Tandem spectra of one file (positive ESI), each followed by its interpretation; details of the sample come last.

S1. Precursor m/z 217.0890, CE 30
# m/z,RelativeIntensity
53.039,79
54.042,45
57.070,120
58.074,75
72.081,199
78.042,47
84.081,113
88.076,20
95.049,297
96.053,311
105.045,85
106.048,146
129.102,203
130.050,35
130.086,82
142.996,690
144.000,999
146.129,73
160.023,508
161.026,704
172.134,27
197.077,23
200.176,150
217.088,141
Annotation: Likely magnesium adduct ion: MgC4H16N3O4Na+. Confidence 0.55. It comes off at 609 s.

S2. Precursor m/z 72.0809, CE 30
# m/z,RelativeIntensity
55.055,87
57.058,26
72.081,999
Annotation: The ion is C4H10N+. Possibly formed in the source. Confidence 1.00. It comes off at 610 s.

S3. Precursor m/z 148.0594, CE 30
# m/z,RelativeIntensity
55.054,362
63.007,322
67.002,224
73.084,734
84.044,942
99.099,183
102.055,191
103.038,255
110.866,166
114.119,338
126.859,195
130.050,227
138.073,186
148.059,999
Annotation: Precursor loses H2O to 130.050, CH3NO to 103.038, CH2O2 to 102.055, CH2O2 + H2O to 84.044. Fragments with one fitting formula: 130.050 C5H8NO3+, 102.055 C4H8NO2+, 84.044 C4H6NO+. It comes off at 610 s.

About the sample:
Species: Arabidopsis thaliana
Mass spectrometer: Thermo Q Exactive HF hybrid Orbitrap
Material: plant tissue
Method: HILIC amide, positive mode
Title: Arabidopsis Nit1 knockout metabolomics
Repository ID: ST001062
